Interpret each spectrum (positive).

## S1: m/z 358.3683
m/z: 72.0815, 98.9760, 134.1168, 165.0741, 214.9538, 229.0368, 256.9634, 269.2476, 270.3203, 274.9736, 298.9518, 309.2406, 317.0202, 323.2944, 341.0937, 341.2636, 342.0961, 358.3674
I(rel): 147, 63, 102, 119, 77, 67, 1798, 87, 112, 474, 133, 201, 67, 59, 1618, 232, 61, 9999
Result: Tentative composition C22H48NO2+. Retention 1.8 min.

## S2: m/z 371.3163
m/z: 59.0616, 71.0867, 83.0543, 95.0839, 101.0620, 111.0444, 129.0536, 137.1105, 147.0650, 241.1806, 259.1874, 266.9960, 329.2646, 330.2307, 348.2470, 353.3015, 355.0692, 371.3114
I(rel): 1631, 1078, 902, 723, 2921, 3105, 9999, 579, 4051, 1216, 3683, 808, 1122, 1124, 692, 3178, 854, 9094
ann: -, -, -, -, -, C6H7O2+, C6H9O3+, -, C6H11O4+, C14H25O3+, -, -, -, -, -, C22H41O3+, -, C22H43O4+ (precursor)
Result: The ion is C22H43O4+. This scan alone may not settle the call. (p = 0.97). Retention 2.4 min.

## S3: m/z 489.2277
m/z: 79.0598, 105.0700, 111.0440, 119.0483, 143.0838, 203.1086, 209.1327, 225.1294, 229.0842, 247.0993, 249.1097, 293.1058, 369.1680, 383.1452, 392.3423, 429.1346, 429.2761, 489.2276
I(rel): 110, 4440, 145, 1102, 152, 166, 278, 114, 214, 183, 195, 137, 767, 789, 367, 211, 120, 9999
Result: Fragments with one fitting formula: 105.0700 C8H9+. Formula candidates: C27H37O6S+ (76% of fragment height). Retention 1.5 min.

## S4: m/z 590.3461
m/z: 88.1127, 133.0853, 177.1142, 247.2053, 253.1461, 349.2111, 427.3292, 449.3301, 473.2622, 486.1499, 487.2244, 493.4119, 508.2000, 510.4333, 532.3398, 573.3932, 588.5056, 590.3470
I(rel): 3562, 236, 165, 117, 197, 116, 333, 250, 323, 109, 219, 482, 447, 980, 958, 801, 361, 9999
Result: Fragments with one fitting formula: 88.1127 C5H14N+. Formula candidates: C29H53NO9P+ (59% of fragment height). Retention 1.7 min.

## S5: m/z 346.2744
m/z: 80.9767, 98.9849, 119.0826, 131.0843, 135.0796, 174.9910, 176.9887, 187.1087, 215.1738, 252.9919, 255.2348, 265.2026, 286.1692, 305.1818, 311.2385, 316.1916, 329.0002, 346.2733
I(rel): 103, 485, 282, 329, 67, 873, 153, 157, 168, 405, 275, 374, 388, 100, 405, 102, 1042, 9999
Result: Tentative composition C22H36NO2+. This scan alone may not settle the call. Retention 1.6 min.

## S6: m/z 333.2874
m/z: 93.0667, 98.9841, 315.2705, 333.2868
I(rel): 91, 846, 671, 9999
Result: Tentative composition C19H38N2NaO+. Another ion of the same compound would help confirm this. Retention 2.5 min.

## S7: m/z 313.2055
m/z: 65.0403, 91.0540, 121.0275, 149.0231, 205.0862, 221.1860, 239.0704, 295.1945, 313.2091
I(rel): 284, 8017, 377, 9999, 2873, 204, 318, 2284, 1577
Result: Precursor loses H2O to 295.1945. Fragments with one fitting formula: 91.0540 C7H7+. Retention 2.3 min.

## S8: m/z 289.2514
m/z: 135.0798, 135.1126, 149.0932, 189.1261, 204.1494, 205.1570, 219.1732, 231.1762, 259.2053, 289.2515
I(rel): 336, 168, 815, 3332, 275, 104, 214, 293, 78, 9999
ann: C9H11O+, -, -, C13H17O+, -, -, C15H23O+, -, -, C20H33O+ (precursor)
Result: Tentative composition C20H33O+. (p = 0.76). Retention 2.5 min.

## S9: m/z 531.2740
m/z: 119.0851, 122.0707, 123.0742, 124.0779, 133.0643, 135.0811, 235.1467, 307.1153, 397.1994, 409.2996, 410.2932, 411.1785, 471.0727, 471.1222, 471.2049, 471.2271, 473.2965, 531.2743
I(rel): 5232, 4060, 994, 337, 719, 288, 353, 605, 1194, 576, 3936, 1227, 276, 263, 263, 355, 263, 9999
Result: Fragments with one fitting formula: 135.0811 C9H11O+, 119.0851 C9H11+. Retention 2.2 min.

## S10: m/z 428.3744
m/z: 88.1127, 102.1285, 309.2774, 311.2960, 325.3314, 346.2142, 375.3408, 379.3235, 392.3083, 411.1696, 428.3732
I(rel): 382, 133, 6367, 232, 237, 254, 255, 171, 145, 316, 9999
ann: C5H14N+, -, C20H37O2+, -, -, -, -, -, -, -, C25H50NO4+ (precursor)
Result: Tentative composition C25H50NO4+. This scan alone may not settle the call. (p = 0.74). Retention 2.3 min.

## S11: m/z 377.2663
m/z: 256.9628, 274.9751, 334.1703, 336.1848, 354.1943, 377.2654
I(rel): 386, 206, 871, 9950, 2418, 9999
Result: The ion is C21H38NaO4+. Another ion of the same compound would help confirm this. Retention 2.4 min.

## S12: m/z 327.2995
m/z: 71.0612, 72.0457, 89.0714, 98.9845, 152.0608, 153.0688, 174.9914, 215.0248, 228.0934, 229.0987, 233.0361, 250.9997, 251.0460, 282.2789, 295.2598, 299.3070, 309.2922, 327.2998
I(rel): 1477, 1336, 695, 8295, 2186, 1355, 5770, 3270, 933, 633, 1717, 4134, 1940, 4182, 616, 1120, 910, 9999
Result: Tentative composition C19H39N2O2+. This spectrum alone may not be enough to confirm it. Retention 2.2 min.

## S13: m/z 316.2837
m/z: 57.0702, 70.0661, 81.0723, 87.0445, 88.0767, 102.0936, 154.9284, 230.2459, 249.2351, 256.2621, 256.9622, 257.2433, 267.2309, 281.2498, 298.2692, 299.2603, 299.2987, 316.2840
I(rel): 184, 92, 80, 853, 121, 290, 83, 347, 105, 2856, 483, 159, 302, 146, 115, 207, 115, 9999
ann: C4H9+, -, -, C4H7O2+, -, -, -, C14H32NO+, -, C16H34NO+, -, -, C17H31O2+, -, -, -, -, C18H38NO3+ (precursor)
Result: Tentative composition C18H38NO3+. Another ion of the same compound would help confirm this. (p = 0.55). Retention 2.0 min.

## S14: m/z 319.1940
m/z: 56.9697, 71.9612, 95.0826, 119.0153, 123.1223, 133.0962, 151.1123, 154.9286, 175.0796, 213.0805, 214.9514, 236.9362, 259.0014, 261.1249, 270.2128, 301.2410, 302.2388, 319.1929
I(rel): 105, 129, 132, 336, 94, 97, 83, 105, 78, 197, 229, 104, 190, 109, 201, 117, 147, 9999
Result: Fragments with one fitting formula: 133.0962 C5H13N2O2+. Retention 1.9 min.

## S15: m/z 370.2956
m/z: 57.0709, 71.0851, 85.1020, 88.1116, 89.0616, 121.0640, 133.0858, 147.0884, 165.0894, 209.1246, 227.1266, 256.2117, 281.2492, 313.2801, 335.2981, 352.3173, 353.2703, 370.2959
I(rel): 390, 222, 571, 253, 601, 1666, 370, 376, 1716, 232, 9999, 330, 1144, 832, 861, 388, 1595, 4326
ann: -, -, C6H13+, -, -, C8H9O+, -, -, C10H13O2+, -, C12H19O4+, -, -, -, -, -, -, C21H40NO4+ (precursor)
Result: Tentatively CCCCCCC(C)(C)c1ccc(OCCOCCOCCO)cc1 or a related isomer (C21H36O4, [M+NH4]+). (p = 0.51). Retention 1.6 min.
Chance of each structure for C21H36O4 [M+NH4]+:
CCCCCCC(C)(C)c1ccc(OCCOCCOCCO)cc1 43%
2-[2-[2-(4-nonylphenoxy)ethoxy]ethoxy]ethanol, CCCCCCCCCc1ccc(OCCOCCOCCO)cc1 3%
not listed 54%

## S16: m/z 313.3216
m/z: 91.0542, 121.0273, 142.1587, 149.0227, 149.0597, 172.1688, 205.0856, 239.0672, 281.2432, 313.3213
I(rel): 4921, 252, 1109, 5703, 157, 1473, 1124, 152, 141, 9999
ann: C7H7+, -, C9H20N+, -, -, C10H22NO+, -, -, -, C19H41N2O+ (precursor)
Result: Ion C19H41N2O+, likely [M+H]+ of C19H40N2O; structure open. Class: Carboxylic acids and derivatives. (p = 0.88). Retention 1.3 min.

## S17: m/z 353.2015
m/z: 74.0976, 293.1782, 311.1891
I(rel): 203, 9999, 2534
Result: Precursor loses C2H2O to 311.1891, C2H4O2 to 293.1782. Retention 1.7 min.

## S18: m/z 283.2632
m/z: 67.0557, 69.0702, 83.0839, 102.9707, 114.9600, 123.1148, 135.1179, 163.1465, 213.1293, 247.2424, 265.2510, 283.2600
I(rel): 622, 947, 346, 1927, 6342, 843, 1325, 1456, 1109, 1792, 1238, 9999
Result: The ion is C18H35O2+. This scan alone may not settle the call. Retention 2.5 min.

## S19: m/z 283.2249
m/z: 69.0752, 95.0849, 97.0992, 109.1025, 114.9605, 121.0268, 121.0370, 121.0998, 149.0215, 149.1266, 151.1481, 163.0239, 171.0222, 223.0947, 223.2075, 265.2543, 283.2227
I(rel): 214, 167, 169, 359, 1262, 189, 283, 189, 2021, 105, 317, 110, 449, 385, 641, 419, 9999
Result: Fragments with one fitting formula: 151.1481 C11H19+, 95.0849 C7H11+. Retention 1.6 min.

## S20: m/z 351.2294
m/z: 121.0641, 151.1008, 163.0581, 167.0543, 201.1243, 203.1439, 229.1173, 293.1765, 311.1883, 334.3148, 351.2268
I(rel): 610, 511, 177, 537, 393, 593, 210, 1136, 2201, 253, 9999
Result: Tentative composition C22H32NaO2+. Another ion of the same compound would help confirm this. Retention 1.6 min.

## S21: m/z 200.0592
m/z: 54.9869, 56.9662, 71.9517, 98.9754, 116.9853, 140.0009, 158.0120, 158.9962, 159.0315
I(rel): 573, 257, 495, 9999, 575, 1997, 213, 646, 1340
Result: Probably not a sample metabolite as such: calcium adduct ion, CaC7H14NO3+. (p = 0.58). Retention 1.5 min.

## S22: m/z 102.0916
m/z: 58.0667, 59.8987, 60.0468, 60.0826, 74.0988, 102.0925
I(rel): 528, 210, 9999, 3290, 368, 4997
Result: Tentative composition C5H12NO+. Retention 2.3 min.

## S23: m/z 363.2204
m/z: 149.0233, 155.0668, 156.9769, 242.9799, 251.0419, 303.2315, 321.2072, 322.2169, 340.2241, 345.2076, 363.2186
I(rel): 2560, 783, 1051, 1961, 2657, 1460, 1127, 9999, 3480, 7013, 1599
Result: Precursor loses H2O to 345.2076, C2H2O to 321.2072. Retention 2.4 min.

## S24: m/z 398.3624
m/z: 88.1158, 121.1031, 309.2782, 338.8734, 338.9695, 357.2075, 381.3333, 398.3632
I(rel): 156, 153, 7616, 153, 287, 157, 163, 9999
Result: Formula candidates: C24H48NO3+ (39% of fragment height). Top candidate: [M+H]+ of C24H47NO3. Retention 2.3 min.

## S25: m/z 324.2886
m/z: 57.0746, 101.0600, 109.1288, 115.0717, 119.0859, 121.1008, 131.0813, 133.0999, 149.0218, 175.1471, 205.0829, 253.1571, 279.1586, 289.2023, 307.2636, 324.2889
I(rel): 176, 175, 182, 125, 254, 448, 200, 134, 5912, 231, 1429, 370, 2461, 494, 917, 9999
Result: Tentative composition C20H38NO2+. This scan alone may not settle the call. Retention 2.3 min.

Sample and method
Sample origin: Homo sapiens
This injection: medium: delipidated serum DMEM; genotype: GCKR P446L variant overexpression; treatment: oleic acid; material: cells; strain: Huh7 Lok cell line; method: QTOF positive mode; time: 24 h; dose: 200 uM
Study: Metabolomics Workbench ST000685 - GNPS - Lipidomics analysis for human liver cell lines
